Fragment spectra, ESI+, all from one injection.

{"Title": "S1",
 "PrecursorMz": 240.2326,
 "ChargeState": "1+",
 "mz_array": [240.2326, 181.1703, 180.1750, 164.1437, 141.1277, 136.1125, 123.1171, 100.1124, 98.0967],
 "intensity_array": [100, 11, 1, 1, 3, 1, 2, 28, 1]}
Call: Best ion formula, uncertain: C15H30NO+. RT 73.9 min.
Assigned peaks: 240.2326 = precursor; 141.1277 = C9H17O+ (C6H13N lost); 123.1171 = C9H15+; 100.1124 = C6H14N+

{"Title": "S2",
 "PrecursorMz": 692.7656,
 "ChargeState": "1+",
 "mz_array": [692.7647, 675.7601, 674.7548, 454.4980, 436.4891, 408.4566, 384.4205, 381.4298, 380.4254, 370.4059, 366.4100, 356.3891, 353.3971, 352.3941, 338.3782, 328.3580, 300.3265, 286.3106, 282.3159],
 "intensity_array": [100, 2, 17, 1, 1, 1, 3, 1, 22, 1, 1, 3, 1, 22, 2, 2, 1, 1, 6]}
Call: Reads as inorganic or metal-containing ion. A better scan would help confirm this. RT 74.6 min.

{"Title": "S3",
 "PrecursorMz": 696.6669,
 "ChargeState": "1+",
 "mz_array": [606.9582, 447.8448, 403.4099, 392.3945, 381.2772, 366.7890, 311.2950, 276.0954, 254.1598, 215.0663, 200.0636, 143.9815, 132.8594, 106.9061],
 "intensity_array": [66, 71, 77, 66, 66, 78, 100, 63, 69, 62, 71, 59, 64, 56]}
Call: Best ion formula, uncertain: C47H86NO2+. A better scan would help confirm this. RT 73.5 min.

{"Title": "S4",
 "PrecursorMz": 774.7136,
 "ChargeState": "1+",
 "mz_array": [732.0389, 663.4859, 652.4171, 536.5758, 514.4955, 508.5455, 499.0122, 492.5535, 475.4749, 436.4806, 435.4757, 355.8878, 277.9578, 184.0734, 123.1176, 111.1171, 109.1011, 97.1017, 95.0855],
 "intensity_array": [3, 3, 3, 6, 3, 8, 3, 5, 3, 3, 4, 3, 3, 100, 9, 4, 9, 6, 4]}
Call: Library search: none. No formula scored well. By mass alone: 123.1176 C9H15+, 97.1017 C7H13+. RT 73.7 min.

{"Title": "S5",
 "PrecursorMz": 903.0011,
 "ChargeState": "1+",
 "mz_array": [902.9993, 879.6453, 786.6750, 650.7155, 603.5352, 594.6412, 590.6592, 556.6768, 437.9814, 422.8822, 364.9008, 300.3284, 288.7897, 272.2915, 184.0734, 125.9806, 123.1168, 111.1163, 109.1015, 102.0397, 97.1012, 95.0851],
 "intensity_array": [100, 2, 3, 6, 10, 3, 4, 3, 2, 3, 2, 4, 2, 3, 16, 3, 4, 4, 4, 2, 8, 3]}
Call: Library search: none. No formula scored well. By mass alone: 111.1163 C8H15+, 109.1015 C8H13+, 97.1012 C7H13+. RT 74.1 min.

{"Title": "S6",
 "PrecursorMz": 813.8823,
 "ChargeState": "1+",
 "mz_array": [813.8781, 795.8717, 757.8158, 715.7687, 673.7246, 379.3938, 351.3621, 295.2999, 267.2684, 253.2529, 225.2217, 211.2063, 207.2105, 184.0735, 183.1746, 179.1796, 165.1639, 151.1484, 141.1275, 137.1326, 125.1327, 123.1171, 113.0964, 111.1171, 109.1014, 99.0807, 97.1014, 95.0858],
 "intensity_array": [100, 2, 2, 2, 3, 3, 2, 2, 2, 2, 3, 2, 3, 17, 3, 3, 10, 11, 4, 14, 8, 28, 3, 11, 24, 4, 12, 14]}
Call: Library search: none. No formula scored well. By mass alone: 151.1484 C11H19+, 125.1327 C9H17+, 123.1171 C9H15+, 111.1171 C8H15+, 109.1014 C8H13+, 97.1014 C7H13+, 95.0858 C7H11+. RT 73.5 min.

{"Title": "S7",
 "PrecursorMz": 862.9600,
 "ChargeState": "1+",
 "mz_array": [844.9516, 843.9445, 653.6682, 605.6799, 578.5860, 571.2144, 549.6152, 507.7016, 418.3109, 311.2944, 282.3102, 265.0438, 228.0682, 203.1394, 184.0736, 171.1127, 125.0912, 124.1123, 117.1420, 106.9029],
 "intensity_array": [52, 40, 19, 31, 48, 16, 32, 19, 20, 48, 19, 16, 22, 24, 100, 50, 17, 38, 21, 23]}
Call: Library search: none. No formula scored well. Losses from the precursor: H2O to 844.9516. By mass alone: 124.1123 C8H14N+. RT 73.7 min.

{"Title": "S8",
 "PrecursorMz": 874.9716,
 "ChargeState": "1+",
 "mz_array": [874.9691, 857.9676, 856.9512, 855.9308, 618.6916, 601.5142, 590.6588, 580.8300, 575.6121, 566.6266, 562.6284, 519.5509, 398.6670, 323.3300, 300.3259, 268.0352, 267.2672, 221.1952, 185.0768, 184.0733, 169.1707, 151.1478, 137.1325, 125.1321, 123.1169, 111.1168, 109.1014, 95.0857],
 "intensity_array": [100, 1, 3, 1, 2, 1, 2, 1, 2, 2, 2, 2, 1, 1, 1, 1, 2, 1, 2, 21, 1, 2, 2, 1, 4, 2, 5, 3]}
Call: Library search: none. No formula scored well. By mass alone: 125.1321 C9H17+, 111.1168 C8H15+, 109.1014 C8H13+, 95.0857 C7H11+. RT 73.8 min.

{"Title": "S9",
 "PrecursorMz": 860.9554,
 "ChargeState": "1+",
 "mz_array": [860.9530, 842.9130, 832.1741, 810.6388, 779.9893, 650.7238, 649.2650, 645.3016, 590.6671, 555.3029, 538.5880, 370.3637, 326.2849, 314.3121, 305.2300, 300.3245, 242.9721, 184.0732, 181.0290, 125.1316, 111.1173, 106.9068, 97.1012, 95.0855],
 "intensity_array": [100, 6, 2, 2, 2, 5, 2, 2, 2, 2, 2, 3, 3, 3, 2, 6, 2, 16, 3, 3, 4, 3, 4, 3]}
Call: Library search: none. No formula scored well. By mass alone: 125.1316 C9H17+, 111.1173 C8H15+, 97.1012 C7H13+. RT 73.5 min.

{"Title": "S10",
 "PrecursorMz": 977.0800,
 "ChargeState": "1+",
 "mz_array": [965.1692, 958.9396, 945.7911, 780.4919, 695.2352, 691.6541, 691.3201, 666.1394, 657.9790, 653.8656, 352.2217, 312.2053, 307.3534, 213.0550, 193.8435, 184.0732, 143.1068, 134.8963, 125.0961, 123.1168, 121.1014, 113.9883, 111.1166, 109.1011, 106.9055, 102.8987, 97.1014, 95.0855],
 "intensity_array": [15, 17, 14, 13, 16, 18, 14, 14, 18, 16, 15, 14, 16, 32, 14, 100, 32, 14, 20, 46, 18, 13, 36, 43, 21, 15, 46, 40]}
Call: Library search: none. No formula scored well. By mass alone: 121.1014 C9H13+, 111.1166 C8H15+, 97.1014 C7H13+. RT 73.9 min.

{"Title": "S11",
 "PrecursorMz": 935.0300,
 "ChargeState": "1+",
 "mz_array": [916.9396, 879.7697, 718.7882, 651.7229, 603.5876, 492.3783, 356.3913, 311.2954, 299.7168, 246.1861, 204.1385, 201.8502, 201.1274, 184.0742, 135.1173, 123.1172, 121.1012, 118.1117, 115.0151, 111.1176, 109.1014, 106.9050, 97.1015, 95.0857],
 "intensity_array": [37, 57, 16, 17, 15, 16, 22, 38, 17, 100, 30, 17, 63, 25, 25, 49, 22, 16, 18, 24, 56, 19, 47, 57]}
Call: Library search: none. No formula scored well. By mass alone: 135.1173 C10H15+, 123.1172 C9H15+, 111.1176 C8H15+, 109.1014 C8H13+, 97.1015 C7H13+, 95.0857 C7H11+. RT 73.5 min.

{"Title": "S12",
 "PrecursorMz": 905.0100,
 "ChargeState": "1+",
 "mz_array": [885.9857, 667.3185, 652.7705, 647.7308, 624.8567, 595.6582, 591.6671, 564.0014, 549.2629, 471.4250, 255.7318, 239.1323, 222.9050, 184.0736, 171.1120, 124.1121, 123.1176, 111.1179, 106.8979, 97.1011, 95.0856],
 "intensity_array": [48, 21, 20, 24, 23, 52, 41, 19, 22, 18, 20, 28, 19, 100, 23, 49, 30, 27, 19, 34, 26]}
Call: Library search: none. No formula scored well. By mass alone: 123.1176 C9H15+, 111.1179 C8H15+, 97.1011 C7H13+, 95.0856 C7H11+. RT 74.2 min.

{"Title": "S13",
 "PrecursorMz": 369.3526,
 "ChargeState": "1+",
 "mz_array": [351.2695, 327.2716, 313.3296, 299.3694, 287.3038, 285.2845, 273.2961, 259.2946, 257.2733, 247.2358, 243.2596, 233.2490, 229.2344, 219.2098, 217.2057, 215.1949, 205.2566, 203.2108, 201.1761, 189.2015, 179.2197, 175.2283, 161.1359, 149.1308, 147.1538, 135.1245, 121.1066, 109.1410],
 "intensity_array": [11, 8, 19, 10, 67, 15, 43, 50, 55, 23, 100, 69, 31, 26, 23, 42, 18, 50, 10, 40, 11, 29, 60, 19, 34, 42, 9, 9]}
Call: The ion is C27H45+. A better scan would help confirm this. Some main peaks are unassigned, so the spectrum may be mixed. RT 74.0 min.

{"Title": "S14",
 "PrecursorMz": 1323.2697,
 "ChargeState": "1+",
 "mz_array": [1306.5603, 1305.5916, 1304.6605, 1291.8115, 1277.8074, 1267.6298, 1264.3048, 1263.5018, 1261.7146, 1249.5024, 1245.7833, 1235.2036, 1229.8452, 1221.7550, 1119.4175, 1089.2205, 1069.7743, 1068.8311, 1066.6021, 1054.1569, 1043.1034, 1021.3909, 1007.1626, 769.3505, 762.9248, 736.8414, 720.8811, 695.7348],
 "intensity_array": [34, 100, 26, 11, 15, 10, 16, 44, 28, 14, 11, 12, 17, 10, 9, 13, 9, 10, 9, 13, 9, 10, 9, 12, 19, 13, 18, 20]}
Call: Best ion formula, uncertain: C90H164NO4+. Another ion of the same compound would help confirm this. Some main peaks are unassigned, so the spectrum may be mixed. RT 73.7 min.

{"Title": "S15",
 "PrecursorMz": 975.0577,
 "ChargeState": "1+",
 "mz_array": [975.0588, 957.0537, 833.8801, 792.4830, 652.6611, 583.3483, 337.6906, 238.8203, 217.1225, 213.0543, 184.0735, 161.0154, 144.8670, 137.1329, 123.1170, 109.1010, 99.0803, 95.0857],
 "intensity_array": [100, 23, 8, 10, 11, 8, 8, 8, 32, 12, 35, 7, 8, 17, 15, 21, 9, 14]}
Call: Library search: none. No formula scored well. Losses from the precursor: H2O to 957.0537. By mass alone: 137.1329 C10H17+, 95.0857 C7H11+. RT 73.8 min.

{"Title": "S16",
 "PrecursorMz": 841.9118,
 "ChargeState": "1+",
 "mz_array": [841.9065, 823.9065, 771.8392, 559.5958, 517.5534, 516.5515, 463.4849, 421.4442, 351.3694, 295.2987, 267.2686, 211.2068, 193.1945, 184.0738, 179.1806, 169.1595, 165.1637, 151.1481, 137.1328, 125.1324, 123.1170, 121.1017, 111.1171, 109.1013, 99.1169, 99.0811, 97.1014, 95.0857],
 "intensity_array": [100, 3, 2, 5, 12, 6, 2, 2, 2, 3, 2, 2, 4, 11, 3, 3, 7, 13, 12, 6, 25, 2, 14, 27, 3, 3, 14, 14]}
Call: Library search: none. No formula scored well. Losses from the precursor: H2O to 823.9065. By mass alone: 137.1328 C10H17+, 125.1324 C9H17+, 123.1170 C9H15+, 121.1017 C9H13+, 111.1171 C8H15+, 109.1013 C8H13+, 99.1169 C7H15+, 97.1014 C7H13+, 95.0857 C7H11+. RT 74.0 min.

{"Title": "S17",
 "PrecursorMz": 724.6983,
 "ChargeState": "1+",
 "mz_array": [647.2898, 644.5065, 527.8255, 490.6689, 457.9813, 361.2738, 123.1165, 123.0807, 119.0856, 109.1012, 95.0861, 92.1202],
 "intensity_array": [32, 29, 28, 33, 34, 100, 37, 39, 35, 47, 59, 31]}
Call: Best ion formula, uncertain: C49H90NO2+. RT 74.4 min.

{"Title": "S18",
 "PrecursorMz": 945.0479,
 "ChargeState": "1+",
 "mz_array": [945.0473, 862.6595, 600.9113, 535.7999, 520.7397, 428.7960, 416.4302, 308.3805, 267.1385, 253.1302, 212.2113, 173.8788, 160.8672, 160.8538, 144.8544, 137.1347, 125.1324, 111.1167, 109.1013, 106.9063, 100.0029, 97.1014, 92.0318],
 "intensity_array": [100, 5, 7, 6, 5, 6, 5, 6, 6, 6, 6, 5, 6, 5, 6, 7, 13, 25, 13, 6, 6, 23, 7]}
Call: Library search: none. No formula scored well. By mass alone: 125.1324 C9H17+, 111.1167 C8H15+, 100.0029 C3H2NO3+, 97.1014 C7H13+. RT 74.7 min.

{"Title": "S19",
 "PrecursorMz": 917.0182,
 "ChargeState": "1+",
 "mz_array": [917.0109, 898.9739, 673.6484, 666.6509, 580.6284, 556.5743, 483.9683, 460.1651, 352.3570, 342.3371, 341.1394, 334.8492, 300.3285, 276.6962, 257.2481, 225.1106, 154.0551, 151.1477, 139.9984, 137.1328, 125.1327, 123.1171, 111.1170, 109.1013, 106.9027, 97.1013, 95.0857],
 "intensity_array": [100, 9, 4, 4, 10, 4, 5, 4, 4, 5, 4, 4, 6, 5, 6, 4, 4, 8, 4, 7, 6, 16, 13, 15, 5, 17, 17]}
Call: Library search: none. No formula scored well. By mass alone: 137.1328 C10H17+, 125.1327 C9H17+, 123.1171 C9H15+, 111.1170 C8H15+, 97.1013 C7H13+, 95.0857 C7H11+. RT 74.4 min.

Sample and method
Source: Homo sapiens
Acquired on: LTQ Orbitrap Velos
Method: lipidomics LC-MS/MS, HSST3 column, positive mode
Material: primary lung fibroblasts
Time: 12 h
Treatment: icMERS-CoV infection
Project: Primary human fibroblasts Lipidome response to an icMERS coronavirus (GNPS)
